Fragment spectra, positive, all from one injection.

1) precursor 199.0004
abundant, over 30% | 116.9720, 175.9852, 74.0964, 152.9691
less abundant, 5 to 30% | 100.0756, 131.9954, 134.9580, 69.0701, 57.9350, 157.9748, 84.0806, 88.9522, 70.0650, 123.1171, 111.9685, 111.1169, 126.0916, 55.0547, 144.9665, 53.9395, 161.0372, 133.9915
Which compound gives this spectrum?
Reads as inorganic or metal-containing ion. RT 1.1 min.

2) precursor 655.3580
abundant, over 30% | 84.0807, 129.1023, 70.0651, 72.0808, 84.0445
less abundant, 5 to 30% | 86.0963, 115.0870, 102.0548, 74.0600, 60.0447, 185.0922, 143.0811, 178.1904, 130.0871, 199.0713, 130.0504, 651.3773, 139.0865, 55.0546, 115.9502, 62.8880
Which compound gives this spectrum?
Small ions: 143.0811 C6H11N2O2+, 139.0865 C7H11N2O+, 130.0504 C5H8NO3+, 129.1023 C6H13N2O+, 115.0870 C5H11N2O+, 102.0548 C4H8NO2+, 86.0963 C5H12N+, 84.0807 C5H10N+, 84.0445 C4H6NO+, 74.0600 C3H8NO+, 72.0808 C4H10N+, 70.0651 C4H8N+, 60.0447 C2H6NO+, 55.0546 C4H7+. Possible markers: 86.0963 (leucine or isoleucine immonium), 84.0807 (lysine or pipecolate immonium), 84.0445 (glutamate or glutamine fragment). Formula candidates: C36H51N2O9+, score 0.11. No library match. RT 3.3 min.

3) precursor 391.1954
abundant, over 30% | 72.0808 [C4H10N+], 110.0714 [C5H8N3+], 84.0808 [C5H10N+], 56.0497 [C3H6N+], 104.0528, 70.0652 [C4H8N+], 129.1022 [C6H13N2O+]
less abundant, 5 to 30% | 149.0233 [C8H5O3+], 113.0707 [C5H9N2O+], 86.0963 [C5H12N+], 61.0108, 55.0547 [C4H7+], 84.0448 [C4H6NO+], 130.0866 [C6H12NO2+], 75.0554 [C2H7N2O+], 266.1255, 155.0938, 332.1953 [C16H27N3NaO3+ (loss of CHNO2)], 83.0605 [C4H7N2+], 189.0691 [C15H9+], 91.0636, 288.1104
Best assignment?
Ion formula probably C17H28N4NaO5+. This ion alone may not settle the call. RT 3.4 min.

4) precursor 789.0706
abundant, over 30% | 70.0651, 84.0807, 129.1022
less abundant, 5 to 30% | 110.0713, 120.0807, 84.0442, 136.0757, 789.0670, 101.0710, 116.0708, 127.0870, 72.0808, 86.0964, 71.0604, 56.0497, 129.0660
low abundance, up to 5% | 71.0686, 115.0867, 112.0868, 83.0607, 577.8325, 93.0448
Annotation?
Small ions: 136.0757 C8H10NO+, 129.1022 C6H13N2O+, 129.0660 C5H9N2O2+, 127.0870 C6H11N2O+, 120.0807 C8H10N+, 116.0708 C5H10NO2+, 110.0713 C5H8N3+, 101.0710 C4H9N2O+, 86.0964 C5H12N+, 84.0807 C5H10N+, 84.0442 C4H6NO+, 72.0808 C4H10N+, 71.0604 C3H7N2+, 70.0651 C4H8N+, 56.0497 C3H6N+. Possible markers: 120.0807 (phenylalanine immonium), 110.0713 (histidine immonium), 84.0807 (lysine or pipecolate immonium). No confident formula. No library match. RT 3.8 min.

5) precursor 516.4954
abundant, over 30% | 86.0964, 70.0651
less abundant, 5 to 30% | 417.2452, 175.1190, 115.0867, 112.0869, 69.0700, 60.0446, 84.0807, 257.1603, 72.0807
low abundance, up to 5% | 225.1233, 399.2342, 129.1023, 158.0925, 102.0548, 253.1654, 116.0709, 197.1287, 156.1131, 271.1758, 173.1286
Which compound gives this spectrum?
Small ions: 115.0867 C5H11N2O+, 112.0869 C5H10N3+, 86.0964 C5H12N+, 84.0807 C5H10N+, 72.0807 C4H10N+, 70.0651 C4H8N+, 69.0700 C5H9+, 60.0446 C2H6NO+. Possible markers: 86.0964 (leucine or isoleucine immonium), 70.0651 (proline immonium). No confident formula. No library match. RT 4.0 min.

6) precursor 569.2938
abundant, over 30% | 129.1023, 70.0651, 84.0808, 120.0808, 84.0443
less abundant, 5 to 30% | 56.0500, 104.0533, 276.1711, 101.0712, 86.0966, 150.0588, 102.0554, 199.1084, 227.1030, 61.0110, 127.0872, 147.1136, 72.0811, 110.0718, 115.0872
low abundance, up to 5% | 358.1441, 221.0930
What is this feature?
Small ions: 129.1023 C6H13N2O+, 120.0808 C8H10N+, 110.0718 C5H8N3+, 102.0554 C4H8NO2+, 101.0712 C4H9N2O+, 86.0966 C5H12N+, 84.0808 C5H10N+, 84.0443 C4H6NO+, 72.0811 C4H10N+, 70.0651 C4H8N+, 56.0500 C3H6N+. Possible markers: 120.0808 (phenylalanine immonium), 84.0808 (lysine or pipecolate immonium), 84.0443 (glutamate or glutamine fragment). No confident formula. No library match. RT 4.0 min.

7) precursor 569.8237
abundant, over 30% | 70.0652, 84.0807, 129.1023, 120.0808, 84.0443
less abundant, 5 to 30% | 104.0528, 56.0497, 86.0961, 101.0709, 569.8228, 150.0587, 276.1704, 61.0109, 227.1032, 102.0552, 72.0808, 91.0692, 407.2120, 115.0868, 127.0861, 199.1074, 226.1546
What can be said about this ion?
Small ions: 129.1023 C6H13N2O+, 127.0861 C6H11N2O+, 120.0808 C8H10N+, 115.0868 C5H11N2O+, 102.0552 C4H8NO2+, 101.0709 C4H9N2O+, 86.0961 C5H12N+, 84.0807 C5H10N+, 84.0443 C4H6NO+, 72.0808 C4H10N+, 70.0652 C4H8N+, 56.0497 C3H6N+. Possible markers: 120.0808 (phenylalanine immonium), 86.0961 (leucine or isoleucine immonium), 84.0807 (lysine or pipecolate immonium). No confident formula. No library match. RT 4.0 min.

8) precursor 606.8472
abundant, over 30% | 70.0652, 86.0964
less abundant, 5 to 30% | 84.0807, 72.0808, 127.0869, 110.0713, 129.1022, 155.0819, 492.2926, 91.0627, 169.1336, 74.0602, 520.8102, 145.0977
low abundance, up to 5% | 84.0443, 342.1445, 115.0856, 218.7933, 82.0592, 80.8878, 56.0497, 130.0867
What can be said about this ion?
Small ions: 169.1336 C9H17N2O+, 155.0819 C7H11N2O2+, 129.1022 C6H13N2O+, 127.0869 C6H11N2O+, 110.0713 C5H8N3+, 86.0964 C5H12N+, 84.0807 C5H10N+, 74.0602 C3H8NO+, 72.0808 C4H10N+, 70.0652 C4H8N+. Possible markers: 86.0964 (leucine or isoleucine immonium), 84.0807 (lysine or pipecolate immonium), 70.0652 (proline immonium). No confident formula. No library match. RT 4.1 min.

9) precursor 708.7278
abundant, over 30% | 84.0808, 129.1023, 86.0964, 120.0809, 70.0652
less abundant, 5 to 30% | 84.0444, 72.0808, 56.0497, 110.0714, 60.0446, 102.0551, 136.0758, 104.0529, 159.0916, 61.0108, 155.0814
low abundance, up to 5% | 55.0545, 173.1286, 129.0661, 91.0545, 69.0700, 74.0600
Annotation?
Small ions: 159.0916 C10H11N2+, 155.0814 C7H11N2O2+, 136.0758 C8H10NO+, 129.1023 C6H13N2O+, 120.0809 C8H10N+, 110.0714 C5H8N3+, 102.0551 C4H8NO2+, 86.0964 C5H12N+, 84.0808 C5H10N+, 84.0444 C4H6NO+, 72.0808 C4H10N+, 70.0652 C4H8N+, 60.0446 C2H6NO+, 56.0497 C3H6N+. Possible markers: 120.0809 (phenylalanine immonium), 110.0714 (histidine immonium), 86.0964 (leucine or isoleucine immonium). No confident formula. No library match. RT 4.4 min.

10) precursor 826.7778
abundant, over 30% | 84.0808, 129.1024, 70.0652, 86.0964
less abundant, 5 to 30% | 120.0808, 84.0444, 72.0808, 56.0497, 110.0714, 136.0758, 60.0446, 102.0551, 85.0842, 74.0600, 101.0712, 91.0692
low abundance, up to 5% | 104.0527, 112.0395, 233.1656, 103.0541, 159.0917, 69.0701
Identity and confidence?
Small ions: 136.0758 C8H10NO+, 129.1024 C6H13N2O+, 120.0808 C8H10N+, 110.0714 C5H8N3+, 102.0551 C4H8NO2+, 101.0712 C4H9N2O+, 86.0964 C5H12N+, 84.0808 C5H10N+, 84.0444 C4H6NO+, 74.0600 C3H8NO+, 72.0808 C4H10N+, 70.0652 C4H8N+, 60.0446 C2H6NO+, 56.0497 C3H6N+. Possible markers: 120.0808 (phenylalanine immonium), 86.0964 (leucine or isoleucine immonium), 84.0808 (lysine or pipecolate immonium). No confident formula. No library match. RT 4.4 min.

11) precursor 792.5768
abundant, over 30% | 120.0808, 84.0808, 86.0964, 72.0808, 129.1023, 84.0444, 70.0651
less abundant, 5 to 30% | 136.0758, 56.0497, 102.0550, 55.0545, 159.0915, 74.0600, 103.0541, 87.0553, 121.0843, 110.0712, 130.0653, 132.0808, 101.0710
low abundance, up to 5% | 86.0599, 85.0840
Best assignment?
Small ions: 159.0915 C10H11N2+, 136.0758 C8H10NO+, 132.0808 C9H10N+, 130.0653 C9H8N+, 129.1023 C6H13N2O+, 120.0808 C8H10N+, 110.0712 C5H8N3+, 103.0541 C8H7+, 102.0550 C4H8NO2+, 101.0710 C4H9N2O+, 87.0553 C3H7N2O+, 86.0964 C5H12N+, 84.0808 C5H10N+, 84.0444 C4H6NO+, 74.0600 C3H8NO+, 72.0808 C4H10N+, 70.0651 C4H8N+, 56.0497 C3H6N+, 55.0545 C4H7+. Possible markers: 136.0758 (tyrosine immonium), 120.0808 (phenylalanine immonium), 86.0964 (leucine or isoleucine immonium). No confident formula. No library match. RT 4.6 min.

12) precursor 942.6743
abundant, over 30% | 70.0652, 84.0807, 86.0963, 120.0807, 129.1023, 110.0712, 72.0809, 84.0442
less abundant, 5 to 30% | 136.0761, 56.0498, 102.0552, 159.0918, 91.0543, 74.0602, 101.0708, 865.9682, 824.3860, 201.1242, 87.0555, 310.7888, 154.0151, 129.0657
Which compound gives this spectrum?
Small ions: 159.0918 C10H11N2+, 136.0761 C8H10NO+, 129.1023 C6H13N2O+, 129.0657 C5H9N2O2+, 120.0807 C8H10N+, 110.0712 C5H8N3+, 102.0552 C4H8NO2+, 101.0708 C4H9N2O+, 91.0543 C7H7+, 87.0555 C3H7N2O+, 86.0963 C5H12N+, 84.0807 C5H10N+, 84.0442 C4H6NO+, 74.0602 C3H8NO+, 72.0809 C4H10N+, 70.0652 C4H8N+, 56.0498 C3H6N+. Possible markers: 136.0761 (tyrosine immonium), 120.0807 (phenylalanine immonium), 110.0712 (histidine immonium). No confident formula. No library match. RT 4.8 min.

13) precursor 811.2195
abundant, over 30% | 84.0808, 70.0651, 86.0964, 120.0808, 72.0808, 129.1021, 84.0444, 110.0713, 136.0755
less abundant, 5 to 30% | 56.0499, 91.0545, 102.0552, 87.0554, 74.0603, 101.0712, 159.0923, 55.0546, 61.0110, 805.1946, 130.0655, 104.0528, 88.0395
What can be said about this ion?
Small ions: 136.0755 C8H10NO+, 130.0655 C9H8N+, 129.1021 C6H13N2O+, 120.0808 C8H10N+, 110.0713 C5H8N3+, 102.0552 C4H8NO2+, 101.0712 C4H9N2O+, 91.0545 C7H7+, 88.0395 C3H6NO2+, 87.0554 C3H7N2O+, 86.0964 C5H12N+, 84.0808 C5H10N+, 84.0444 C4H6NO+, 74.0603 C3H8NO+, 72.0808 C4H10N+, 70.0651 C4H8N+, 56.0499 C3H6N+, 55.0546 C4H7+. Possible markers: 136.0755 (tyrosine immonium), 120.0808 (phenylalanine immonium), 110.0713 (histidine immonium). No confident formula. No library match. RT 4.8 min.

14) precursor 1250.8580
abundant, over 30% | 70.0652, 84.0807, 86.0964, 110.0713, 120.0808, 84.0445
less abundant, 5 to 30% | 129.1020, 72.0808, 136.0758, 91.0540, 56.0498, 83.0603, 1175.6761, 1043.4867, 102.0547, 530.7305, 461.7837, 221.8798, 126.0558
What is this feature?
Small ions: 136.0758 C8H10NO+, 129.1020 C6H13N2O+, 120.0808 C8H10N+, 110.0713 C5H8N3+, 102.0547 C4H8NO2+, 91.0540 C7H7+, 86.0964 C5H12N+, 84.0807 C5H10N+, 84.0445 C4H6NO+, 83.0603 C4H7N2+, 72.0808 C4H10N+, 70.0652 C4H8N+, 56.0498 C3H6N+. Possible markers: 136.0758 (tyrosine immonium), 120.0808 (phenylalanine immonium), 110.0713 (histidine immonium). No confident formula. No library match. RT 4.8 min.

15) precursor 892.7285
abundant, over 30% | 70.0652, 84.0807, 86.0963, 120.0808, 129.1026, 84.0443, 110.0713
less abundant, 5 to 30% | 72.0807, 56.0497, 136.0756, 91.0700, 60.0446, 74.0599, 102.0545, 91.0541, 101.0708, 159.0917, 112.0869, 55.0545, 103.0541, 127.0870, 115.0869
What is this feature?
Small ions: 159.0917 C10H11N2+, 136.0756 C8H10NO+, 129.1026 C6H13N2O+, 127.0870 C6H11N2O+, 120.0808 C8H10N+, 115.0869 C5H11N2O+, 112.0869 C5H10N3+, 110.0713 C5H8N3+, 103.0541 C8H7+, 102.0545 C4H8NO2+, 101.0708 C4H9N2O+, 91.0541 C7H7+, 86.0963 C5H12N+, 84.0807 C5H10N+, 84.0443 C4H6NO+, 74.0599 C3H8NO+, 72.0807 C4H10N+, 70.0652 C4H8N+, 60.0446 C2H6NO+, 56.0497 C3H6N+, 55.0545 C4H7+. Possible markers: 136.0756 (tyrosine immonium), 120.0808 (phenylalanine immonium), 110.0713 (histidine immonium). No confident formula. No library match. RT 4.8 min.

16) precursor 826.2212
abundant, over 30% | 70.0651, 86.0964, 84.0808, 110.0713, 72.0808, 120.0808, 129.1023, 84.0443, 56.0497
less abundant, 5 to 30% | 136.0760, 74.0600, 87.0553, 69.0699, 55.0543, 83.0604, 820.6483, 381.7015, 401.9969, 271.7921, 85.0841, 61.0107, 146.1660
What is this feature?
Small ions: 136.0760 C8H10NO+, 129.1023 C6H13N2O+, 120.0808 C8H10N+, 110.0713 C5H8N3+, 87.0553 C3H7N2O+, 86.0964 C5H12N+, 84.0808 C5H10N+, 84.0443 C4H6NO+, 83.0604 C4H7N2+, 74.0600 C3H8NO+, 72.0808 C4H10N+, 70.0651 C4H8N+, 69.0699 C5H9+, 56.0497 C3H6N+, 55.0543 C4H7+. Possible markers: 136.0760 (tyrosine immonium), 120.0808 (phenylalanine immonium), 110.0713 (histidine immonium). No confident formula. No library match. RT 4.8 min.

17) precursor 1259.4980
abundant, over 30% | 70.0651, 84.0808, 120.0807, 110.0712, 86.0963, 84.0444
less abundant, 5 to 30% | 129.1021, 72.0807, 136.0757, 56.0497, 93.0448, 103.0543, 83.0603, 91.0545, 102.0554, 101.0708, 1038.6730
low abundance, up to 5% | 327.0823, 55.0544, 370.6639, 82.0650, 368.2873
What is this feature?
Small ions: 136.0757 C8H10NO+, 129.1021 C6H13N2O+, 120.0807 C8H10N+, 110.0712 C5H8N3+, 103.0543 C8H7+, 102.0554 C4H8NO2+, 101.0708 C4H9N2O+, 93.0448 C5H5N2+, 91.0545 C7H7+, 86.0963 C5H12N+, 84.0808 C5H10N+, 84.0444 C4H6NO+, 83.0603 C4H7N2+, 72.0807 C4H10N+, 70.0651 C4H8N+, 56.0497 C3H6N+. Possible markers: 136.0757 (tyrosine immonium), 120.0807 (phenylalanine immonium), 110.0712 (histidine immonium). No confident formula. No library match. RT 4.8 min.

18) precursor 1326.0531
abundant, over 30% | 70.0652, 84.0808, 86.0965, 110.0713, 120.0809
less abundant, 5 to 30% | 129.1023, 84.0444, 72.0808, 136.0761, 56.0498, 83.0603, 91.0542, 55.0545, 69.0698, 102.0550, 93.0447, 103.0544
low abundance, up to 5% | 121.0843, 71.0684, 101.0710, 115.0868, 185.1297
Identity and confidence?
Small ions: 136.0761 C8H10NO+, 129.1023 C6H13N2O+, 120.0809 C8H10N+, 110.0713 C5H8N3+, 103.0544 C8H7+, 102.0550 C4H8NO2+, 93.0447 C5H5N2+, 91.0542 C7H7+, 86.0965 C5H12N+, 84.0808 C5H10N+, 84.0444 C4H6NO+, 83.0603 C4H7N2+, 72.0808 C4H10N+, 70.0652 C4H8N+, 69.0698 C5H9+, 56.0498 C3H6N+, 55.0545 C4H7+. Possible markers: 136.0761 (tyrosine immonium), 120.0809 (phenylalanine immonium), 110.0713 (histidine immonium). No confident formula. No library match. RT 4.9 min.

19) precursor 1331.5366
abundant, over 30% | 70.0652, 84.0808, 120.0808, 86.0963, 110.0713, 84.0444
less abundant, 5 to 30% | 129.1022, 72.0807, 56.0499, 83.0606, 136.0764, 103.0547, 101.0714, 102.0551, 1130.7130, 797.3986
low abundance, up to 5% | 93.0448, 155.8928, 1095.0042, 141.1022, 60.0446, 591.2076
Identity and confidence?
Small ions: 129.1022 C6H13N2O+, 120.0808 C8H10N+, 110.0713 C5H8N3+, 103.0547 C8H7+, 102.0551 C4H8NO2+, 101.0714 C4H9N2O+, 86.0963 C5H12N+, 84.0808 C5H10N+, 84.0444 C4H6NO+, 83.0606 C4H7N2+, 72.0807 C4H10N+, 70.0652 C4H8N+, 56.0499 C3H6N+. Possible markers: 120.0808 (phenylalanine immonium), 110.0713 (histidine immonium), 86.0963 (leucine or isoleucine immonium). No confident formula. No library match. RT 4.9 min.

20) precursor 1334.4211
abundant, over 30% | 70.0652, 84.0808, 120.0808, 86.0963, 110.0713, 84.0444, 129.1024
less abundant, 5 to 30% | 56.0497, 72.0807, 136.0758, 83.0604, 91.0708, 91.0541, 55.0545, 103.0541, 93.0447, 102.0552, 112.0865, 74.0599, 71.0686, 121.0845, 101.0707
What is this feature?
Small ions: 136.0758 C8H10NO+, 129.1024 C6H13N2O+, 120.0808 C8H10N+, 112.0865 C5H10N3+, 110.0713 C5H8N3+, 103.0541 C8H7+, 102.0552 C4H8NO2+, 101.0707 C4H9N2O+, 93.0447 C5H5N2+, 91.0541 C7H7+, 86.0963 C5H12N+, 84.0808 C5H10N+, 84.0444 C4H6NO+, 83.0604 C4H7N2+, 74.0599 C3H8NO+, 72.0807 C4H10N+, 70.0652 C4H8N+, 56.0497 C3H6N+, 55.0545 C4H7+. Possible markers: 136.0758 (tyrosine immonium), 120.0808 (phenylalanine immonium), 110.0713 (histidine immonium). No confident formula. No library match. RT 4.9 min.

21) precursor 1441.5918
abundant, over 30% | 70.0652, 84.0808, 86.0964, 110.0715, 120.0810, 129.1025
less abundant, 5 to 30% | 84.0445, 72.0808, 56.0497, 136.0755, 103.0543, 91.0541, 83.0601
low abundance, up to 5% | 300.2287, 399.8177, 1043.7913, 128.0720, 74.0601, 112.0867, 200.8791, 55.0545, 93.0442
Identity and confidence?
Small ions: 136.0755 C8H10NO+, 129.1025 C6H13N2O+, 120.0810 C8H10N+, 110.0715 C5H8N3+, 103.0543 C8H7+, 91.0541 C7H7+, 86.0964 C5H12N+, 84.0808 C5H10N+, 84.0445 C4H6NO+, 83.0601 C4H7N2+, 72.0808 C4H10N+, 70.0652 C4H8N+, 56.0497 C3H6N+. Possible markers: 120.0810 (phenylalanine immonium), 110.0715 (histidine immonium), 86.0964 (leucine or isoleucine immonium). No confident formula. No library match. RT 4.9 min.

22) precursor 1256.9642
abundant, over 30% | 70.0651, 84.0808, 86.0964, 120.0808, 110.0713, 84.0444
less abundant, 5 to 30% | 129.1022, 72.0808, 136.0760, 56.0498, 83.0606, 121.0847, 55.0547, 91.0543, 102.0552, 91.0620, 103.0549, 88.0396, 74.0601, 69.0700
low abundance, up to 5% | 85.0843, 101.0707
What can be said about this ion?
Small ions: 136.0760 C8H10NO+, 129.1022 C6H13N2O+, 120.0808 C8H10N+, 110.0713 C5H8N3+, 102.0552 C4H8NO2+, 91.0543 C7H7+, 88.0396 C3H6NO2+, 86.0964 C5H12N+, 84.0808 C5H10N+, 84.0444 C4H6NO+, 83.0606 C4H7N2+, 74.0601 C3H8NO+, 72.0808 C4H10N+, 70.0651 C4H8N+, 69.0700 C5H9+, 56.0498 C3H6N+, 55.0547 C4H7+. Possible markers: 136.0760 (tyrosine immonium), 120.0808 (phenylalanine immonium), 110.0713 (histidine immonium). No confident formula. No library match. RT 4.9 min.

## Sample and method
Organism: Mus musculus
Instrument: Q Exactive
Preparation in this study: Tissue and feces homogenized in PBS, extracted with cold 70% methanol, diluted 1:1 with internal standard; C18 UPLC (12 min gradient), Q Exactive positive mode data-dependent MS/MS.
Extract: 70% methanol
Material: ileum
Project: BAAT knockout mouse metabolome
